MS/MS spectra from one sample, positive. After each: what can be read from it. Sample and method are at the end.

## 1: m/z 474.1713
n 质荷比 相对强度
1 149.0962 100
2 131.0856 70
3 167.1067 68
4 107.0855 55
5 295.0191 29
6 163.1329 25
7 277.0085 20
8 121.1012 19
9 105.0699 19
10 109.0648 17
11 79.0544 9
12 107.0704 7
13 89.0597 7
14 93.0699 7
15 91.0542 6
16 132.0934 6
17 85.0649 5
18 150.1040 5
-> Low-mass fragments fit 167.1067 C10H15O2+, 163.1329 C8H19O3+, 149.0962 C10H13O+, 131.0856 C10H11+, 121.1012 C9H13+, 109.0648 C7H9O+, 107.0855 C8H11+, 107.0704 C4H11O3+, 105.0699 C8H9+, 93.0699 C7H9+, 91.0542 C7H7+, 89.0597 C4H9O2+, 85.0649 C5H9O+, 79.0544 C6H7+. Formula: undetermined. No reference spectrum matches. RT 10.5 min.

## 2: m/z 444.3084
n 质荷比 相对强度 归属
1 199.0730 100 C6H16O5P+
2 299.1619 76 C12H28O6P+
3 399.2508 40 C18H40O7P+
4 101.0961 20 C6H13O+
5 315.1804 19
6 83.0857 17 C6H11+
7 89.0598 13 C4H9O2+
8 121.0648 12 C8H9O+
9 143.0105 12 C2H8O5P+
10 133.0860 10 C6H13O3+
11 98.9842 9 H4O4P+
12 165.0911 8 C10H13O2+
13 427.3061 5
14 124.9998 4
15 209.1171 4
16 233.1901 3
17 277.2163 3
18 243.0991 3
-> C20H47NO7P+; most likely C20H43O7P as [M+NH4]+. No structure assigned. Confidence 0.82. RT 10.5 min.
Candidates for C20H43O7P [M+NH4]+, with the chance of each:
- CCCCCCOCCOP(=O)(OCCOCCCC)OCCOCCCC (in silico): 0.10
- something else: 0.90

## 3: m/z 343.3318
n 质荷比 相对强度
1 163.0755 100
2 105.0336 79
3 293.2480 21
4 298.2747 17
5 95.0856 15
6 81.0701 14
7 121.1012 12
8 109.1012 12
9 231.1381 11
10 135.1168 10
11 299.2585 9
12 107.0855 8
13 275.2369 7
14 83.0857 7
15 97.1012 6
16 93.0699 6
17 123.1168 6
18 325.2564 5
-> Ion formula probably C20H43N2O2+. The call may need more than this one scan. RT 10.5 min.

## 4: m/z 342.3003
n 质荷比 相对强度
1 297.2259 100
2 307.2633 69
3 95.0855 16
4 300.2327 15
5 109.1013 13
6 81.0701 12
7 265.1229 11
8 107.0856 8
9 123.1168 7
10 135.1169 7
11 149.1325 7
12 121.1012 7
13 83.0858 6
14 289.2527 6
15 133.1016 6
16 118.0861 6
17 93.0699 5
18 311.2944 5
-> Composition C20H40NO3+; not identified further. This scan alone may not settle the call. RT 10.6 min.

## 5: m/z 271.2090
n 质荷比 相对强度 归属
1 271.2090 100 C16H31OS+ (precursor)
2 95.0855 14 C7H11+
3 109.1012 11 C8H13+
4 81.0700 10 C6H9+
5 83.0856 8 C6H11+
6 123.1168 7 C9H15+
7 97.1012 7 C7H13+
8 77.0058 6 C2H5OS+
9 111.1168 5 C8H15+
10 137.1325 4 C10H17+
11 221.2264 3 C16H29+
12 147.0838 3 C7H15OS+
13 133.0681 3 C6H13OS+
14 91.0212 3 C3H7OS+
15 151.1481 3 C11H19+
16 125.1325 2 C9H17+
17 105.0368 2 C4H9OS+
18 119.0525 2 C5H11OS+
-> C16H31OS+; most likely C16H30OS as [M+H]+. No structure assigned. Confidence 0.88. RT 10.6 min.

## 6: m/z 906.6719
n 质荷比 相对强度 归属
1 117.0910 100 C6H13O2+
2 175.1330 36 C9H19O3+
3 115.0755 32 C6H11O2+
4 233.1746 14 C12H25O4+
5 97.0647 10 C6H9O+
6 99.0805 9 C6H11O+
7 87.0443 8 C4H7O2+
8 101.0964 7 C6H13O+
9 157.1228 7 C9H17O2+
10 159.1387 5 C9H19O2+
11 81.0702 4 C6H9+
12 447.3488 3
-> [M+NH4]+ of C45H92O16, probably CC(O)COC(C)COC(C)COC(C)COC(C)COC(C)COC(C)COC(C)COC(C)COC(C)COC(C)COC(C)COC(C)COC(C)COC(C)CO. Class: Organooxygen compounds. Confidence 0.77. RT 10.6 min.
Candidates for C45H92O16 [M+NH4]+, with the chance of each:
- CC(O)COC(C)COC(C)COC(C)COC(C)COC(C)COC(C)COC(C)COC(C)COC(C)COC(C)COC(C)COC(C)COC(C)COC(C)CO: 0.77
- something else: 0.23

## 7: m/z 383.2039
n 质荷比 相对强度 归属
1 383.2041 100 C18H32NaO7+ (precursor)
2 109.1012 20 C8H13+
3 365.2905 16
4 95.0857 16 C7H11+
5 81.0702 14 C6H9+
6 279.1960 13 C17H27O3+
7 121.1011 10 C9H13+
8 83.0492 9 C5H7O+
9 205.1221 9 C13H17O2+
10 327.1420 9 C14H24NaO7+
11 93.0700 8 C7H9+
12 123.1169 7 C9H15+
13 107.0858 7 C8H11+
14 135.1167 7 C10H15+
15 133.1012 7 C10H13+
16 119.0857 6 C9H11+
17 145.1013 6 C11H13+
18 310.2279 6
-> Tentatively Tributyl citrate, CCCCOC(=O)CC(O)(CC(=O)OCCCC)C(=O)OCCCC or a related isomer (C18H32O7, [M+Na]+). This scan alone may not settle the call. Confidence 0.52. RT 10.6 min.
Candidates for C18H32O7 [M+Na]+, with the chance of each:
- Tributyl citrate, CCCCOC(=O)CC(O)(CC(=O)OCCCC)C(=O)OCCCC: 0.10
- something else: 0.90

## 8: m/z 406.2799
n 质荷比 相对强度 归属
1 129.0183 100 C5H5O4+
2 185.0809 79 C9H13O4+
3 251.0068 53
4 137.0962 39 C9H13O+
5 389.1117 30
6 259.1542 29 C13H23O5+
7 109.1014 7 C8H13+
8 157.0135 6 C6H5O5+
9 95.0856 5 C7H11+
10 81.0700 5 C6H9+
11 172.0881 5
12 133.1012 4
13 111.0075 4
14 144.0934 4
15 183.1019 3
16 123.1170 3
-> Tentatively CCCCCCOC(=O)C(O)(CC(=O)OCCCC)CC(=O)OCCCC or a related isomer (C20H36O7, [M+NH4]+). Class: Carboxylic acids and derivatives. Confidence 0.53. RT 10.6 min.
Candidates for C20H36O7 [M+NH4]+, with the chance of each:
- CCCCCCOC(=O)C(O)(CC(=O)OCCCC)CC(=O)OCCCC: 0.25
- CCCCCCOC(=O)CC(O)(CC(=O)OCCCC)C(=O)OCCCC (in silico): 0.10
- something else: 0.65

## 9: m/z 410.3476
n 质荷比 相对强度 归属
1 89.0598 100
2 85.1013 74 C6H13+
3 149.0235 54
4 133.0860 38
5 393.3218 25 C21H45O6+
6 229.2162 15
7 243.2320 13
8 87.0806 11 C5H11O+
9 103.0754 10 C5H11O2+
10 185.1902 9 C12H25O+
11 131.1068 9 C7H15O2+
12 99.1168 9 C7H15+
13 141.1637 9 C10H21+
14 273.2428 9
15 83.0857 9 C6H11+
16 239.1485 8 C10H23O6+
17 151.0966 7 C6H15O4+
18 87.0442 7 C4H7O2+
-> Tentatively 2-[2-[2-[2-(2-undecoxyethoxy)ethoxy]ethoxy]ethoxy]ethanol, CCCCCCCCCCCOCCOCCOCCOCCOCCO or a related isomer (C21H44O6, [M+NH4]+). Class: Organooxygen compounds. Confidence 0.50. RT 10.7 min.

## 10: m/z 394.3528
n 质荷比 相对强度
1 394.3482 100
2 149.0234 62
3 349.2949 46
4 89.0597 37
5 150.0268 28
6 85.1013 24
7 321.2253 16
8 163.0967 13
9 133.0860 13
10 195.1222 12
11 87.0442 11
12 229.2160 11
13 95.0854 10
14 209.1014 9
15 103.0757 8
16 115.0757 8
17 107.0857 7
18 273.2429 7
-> Precursor loses C2H7N to 349.2949. Low-mass fragments fit 163.0967 C7H15O4+, 133.0860 C6H13O3+, 115.0757 C6H11O2+, 107.0857 C8H11+, 103.0757 C5H11O2+, 95.0854 C7H11+, 89.0597 C4H9O2+, 87.0442 C4H7O2+, 85.1013 C6H13+. Often a marker: 133.0860 (polyethylene glycol unit), 89.0597 (polyethylene glycol unit); isomers are possible. Formula: undetermined. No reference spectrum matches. RT 10.7 min.

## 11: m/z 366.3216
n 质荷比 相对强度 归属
1 89.0598 100
2 85.1013 66 C6H13+
3 321.2258 43
4 349.2955 37 C19H41O5+
5 366.3162 32
6 133.0860 19
7 243.2319 18
8 229.2163 16
9 103.0754 14 C5H11O2+
10 131.1066 13 C7H15O2+
11 87.0806 11 C5H11O+
12 195.1228 7 C8H19O5+
13 287.2581 7 C17H35O3+
14 83.0858 7 C6H11+
15 87.0442 7 C4H7O2+
16 141.1639 7 C10H21+
17 99.1168 6 C7H15+
18 140.9948 6
-> Ion formula probably C19H44NO5+. Confidence 0.67. RT 10.7 min.

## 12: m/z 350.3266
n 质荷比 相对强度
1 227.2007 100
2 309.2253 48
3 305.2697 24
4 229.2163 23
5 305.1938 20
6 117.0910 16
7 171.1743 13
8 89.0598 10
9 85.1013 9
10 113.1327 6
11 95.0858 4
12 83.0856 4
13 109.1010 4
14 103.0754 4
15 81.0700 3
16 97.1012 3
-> Ion formula probably C19H44NO4+. Some main peaks are unassigned, so the spectrum may be mixed. RT 10.7 min.

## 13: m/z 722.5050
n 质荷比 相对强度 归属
1 89.0598 100 C4H9O2+
2 133.0860 59 C6H13O3+
3 291.2318 28 C19H31O2+
4 87.0442 21 C4H7O2+
5 121.0648 19 C8H9O+
6 247.2061 16 C17H27O+
7 85.1014 15 C6H13+
8 177.1129 12 C8H17O4+
9 149.0961 12 C10H13O+
10 135.0807 10 C9H11O+
11 147.0803 9 C10H11O+
12 165.0912 7 C10H13O2+
13 131.0703 7 C6H11O3+
14 93.0699 7 C7H9+
15 163.1117 6 C11H15O+
16 175.0970 5 C8H15O4+
17 107.0856 4 C8H11+
18 191.1057 4
-> Tentatively CCCCCCCCCc1ccc(OCCOCCOCCOCCOCCOCCOCCOCCOCCOCCOCCO)cc1 or a related isomer (C37H68O12, [M+NH4]+). Class: Phenol ethers. Confidence 0.52. RT 10.7 min.
Candidates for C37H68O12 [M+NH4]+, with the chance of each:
- CCCCCCCCCc1ccc(OCCOCCOCCOCCOCCOCCOCCOCCOCCOCCOCCO)cc1: 0.37
- CCCCCCC(C)(C)c1ccc(OCCOCCOCCOCCOCCOCCOCCOCCOCCOCCOCCO)cc1: 0.11
- CCC(C)CCC(CC)c1ccc(OCCOCCOCCOCCOCCOCCOCCOCCOCCOCCOCCO)cc1: 0.06
- something else: 0.46

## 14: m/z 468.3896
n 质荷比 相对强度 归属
1 89.0598 100
2 133.0860 66
3 451.3632 26 C24H51O7+
4 85.1013 25 C6H13+
5 283.1753 23 C12H27O7+
6 177.1123 18
7 172.1333 13 C9H18NO2+
8 109.1013 12 C8H13+
9 173.1173 9 C9H17O3+
10 155.1069 9 C9H15O2+
11 95.0856 8 C7H11+
12 97.1011 6 C7H13+
13 111.1169 6 C8H15+
14 149.0231 5
15 133.0652 5 C9H9O+
16 81.0702 4 C6H9+
17 195.1227 4 C8H19O5+
18 301.2747 4
-> C24H54NO7+; most likely C24H50O7 as [M+NH4]+. No structure assigned. Class: Organooxygen compounds. Confidence 0.79. RT 10.7 min.
Candidates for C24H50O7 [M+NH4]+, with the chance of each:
- Hexaethylene glycol monododecyl ether, CCCCCCCCCCCCOCCOCCOCCOCCOCCOCCO: 0.38
- CCCCCCCCCCC(C)OCCOCCOCCOCCOCCOCCO (in silico): 0.05
- something else: 0.57

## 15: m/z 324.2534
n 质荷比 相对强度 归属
1 283.2093 100
2 307.2632 40
3 238.1804 34 C14H24NO2+
4 156.1020 30 C8H14NO2+
5 95.0855 28 C7H11+
6 81.0701 25 C6H9+
7 83.0858 19 C6H11+
8 109.1012 19 C8H13+
9 100.1121 17 C6H14N+
10 127.0753 13 C7H11O2+
11 123.1168 11 C9H15+
12 121.1012 10 C9H13+
13 93.0700 10 C7H9+
14 107.0854 9 C8H11+
15 135.1170 8 C10H15+
16 306.2228 7
17 89.0597 7
18 289.2520 6
-> Ion formula probably C19H34NO3+. Confidence 0.75. RT 10.7 min.

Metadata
Source given for the study: environmental samples
MS platform: Q Exactive
Study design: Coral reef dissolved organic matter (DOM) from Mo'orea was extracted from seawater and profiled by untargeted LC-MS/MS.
Material: seawater DOM (PPL extract)
Setting: coral reef, Mo'orea
Method: Q Exactive LC-MS/MS, PPL extract
Data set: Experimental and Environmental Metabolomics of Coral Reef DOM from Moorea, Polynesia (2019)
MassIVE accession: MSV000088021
